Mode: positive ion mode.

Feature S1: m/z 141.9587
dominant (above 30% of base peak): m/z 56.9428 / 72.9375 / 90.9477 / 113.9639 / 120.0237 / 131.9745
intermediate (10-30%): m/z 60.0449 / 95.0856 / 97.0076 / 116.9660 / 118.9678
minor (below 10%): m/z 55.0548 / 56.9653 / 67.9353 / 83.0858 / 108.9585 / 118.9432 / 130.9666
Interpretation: Reads as inorganic or metal-containing ion. Retention 164 s.

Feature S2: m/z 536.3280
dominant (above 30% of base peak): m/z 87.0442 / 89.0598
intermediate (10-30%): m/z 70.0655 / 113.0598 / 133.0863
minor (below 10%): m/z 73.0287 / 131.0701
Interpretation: Ion C22H50NO13+, likely [M+NH4]+ of C22H46O13; structure open. Retention 165 s.
Peaks: m/z 73.0287 C3H5O2+; m/z 87.0442 C4H7O2+; m/z 89.0598 C4H9O2+; m/z 113.0598 C6H9O2+; m/z 131.0701 C6H11O3+; m/z 133.0863 C6H13O3+

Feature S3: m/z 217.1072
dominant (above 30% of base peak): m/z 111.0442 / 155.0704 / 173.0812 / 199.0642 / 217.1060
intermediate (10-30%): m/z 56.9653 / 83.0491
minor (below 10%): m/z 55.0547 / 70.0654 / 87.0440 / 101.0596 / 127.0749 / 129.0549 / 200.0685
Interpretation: Ion formula C10H17O5+; adduct and structure open. This scan alone may not settle the call. Retention 166 s.
Peaks: m/z 55.0547 C4H7+; m/z 83.0491 C5H7O+; m/z 87.0440 C4H7O2+; m/z 101.0596 C5H9O2+; m/z 111.0442 C6H7O2+; m/z 127.0749 C7H11O2+; m/z 129.0549 C6H9O3+; m/z 155.0704 C8H11O3+; m/z 173.0812 C8H13O4+; m/z 217.1060 precursor

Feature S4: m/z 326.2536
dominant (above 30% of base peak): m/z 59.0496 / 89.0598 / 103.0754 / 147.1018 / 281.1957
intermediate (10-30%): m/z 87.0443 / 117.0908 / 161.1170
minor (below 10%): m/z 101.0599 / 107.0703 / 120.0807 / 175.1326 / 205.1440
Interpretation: Best ion formula, uncertain: C15H36NO6+. Retention 167 s.
Peaks: m/z 59.0496 C3H7O+; m/z 87.0443 C4H7O2+; m/z 89.0598 C4H9O2+; m/z 101.0599 C5H9O2+; m/z 103.0754 C5H11O2+; m/z 107.0703 C4H11O3+; m/z 117.0908 C6H13O2+; m/z 147.1018 C7H15O3+; m/z 161.1170 C8H17O3+; m/z 175.1326 C9H19O3+; m/z 281.1957 C13H29O6+

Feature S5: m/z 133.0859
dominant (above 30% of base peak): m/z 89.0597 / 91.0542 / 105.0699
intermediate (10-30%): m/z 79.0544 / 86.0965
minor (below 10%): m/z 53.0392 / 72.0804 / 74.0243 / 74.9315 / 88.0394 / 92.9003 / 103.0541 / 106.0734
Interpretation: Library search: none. No confident formula. Mass differences fit 3 H2O to 79.0544. By mass alone: 89.0597 C4H9O2+, 74.0243 C2H4NO2+. Retention 169 s.

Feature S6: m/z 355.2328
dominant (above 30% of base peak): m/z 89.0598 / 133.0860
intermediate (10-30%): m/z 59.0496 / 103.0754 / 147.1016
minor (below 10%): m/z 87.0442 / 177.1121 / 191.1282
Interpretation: [M+H]+ of C16H34O8; a weak lead is COCCOCCOCCOCCOCCOCCOCCCO or something close to it. Likely class: Organooxygen compounds. Retention 170 s.
Possible structures for C16H34O8 [M+H]+ (probability): COCCOCCOCCOCCOCCOCCOCCOC: 0.23; COCCOCCOCCOCCOCCOCCOCCCO: 0.05; other: 0.72
Peaks: m/z 59.0496 C3H7O+; m/z 87.0442 C4H7O2+; m/z 89.0598 C4H9O2+; m/z 103.0754 C5H11O2+; m/z 133.0860 C6H13O3+; m/z 147.1016 C7H15O3+; m/z 177.1121 C8H17O4+; m/z 191.1282 C9H19O4+

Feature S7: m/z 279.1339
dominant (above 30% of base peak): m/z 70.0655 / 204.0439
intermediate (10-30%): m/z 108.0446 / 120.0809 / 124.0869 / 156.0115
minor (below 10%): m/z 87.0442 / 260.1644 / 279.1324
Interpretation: [M+H]+ of C14H18N2O4; probably prolyltyrosine, O=C(O)C(Cc1ccc(O)cc1)NC(=O)C1CCCN1 or a near isomer. Likely class: Carboxylic acids and derivatives. Retention 174 s.
Possible structures for C14H18N2O4 [M+H]+ (probability): prolyltyrosine, O=C(O)C(Cc1ccc(O)cc1)NC(=O)C1CCCN1: 0.71; other: 0.29
Peaks: m/z 70.0655 C4H8N+; m/z 87.0442 C4H7O2+; m/z 108.0446 C6H6NO+; m/z 120.0809 C8H10N+; m/z 279.1324 precursor

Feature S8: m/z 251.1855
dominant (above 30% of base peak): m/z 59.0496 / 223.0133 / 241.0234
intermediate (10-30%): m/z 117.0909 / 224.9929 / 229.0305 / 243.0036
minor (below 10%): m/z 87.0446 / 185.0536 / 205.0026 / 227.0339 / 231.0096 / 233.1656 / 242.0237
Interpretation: Ion C12H27O5+, likely [M+H]+ of C12H26O5; structure open. Much of the strong signal is not assigned to this ion. Retention 174 s.

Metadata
Sample origin: Homo sapiens
MS platform: Q Exactive
Preparation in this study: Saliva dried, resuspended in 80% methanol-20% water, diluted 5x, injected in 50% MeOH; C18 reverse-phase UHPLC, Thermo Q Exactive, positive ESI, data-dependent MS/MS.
Material: saliva
Extract: 80% methanol
Time: 16:00 h
Project: SEED - Saliva Dataset
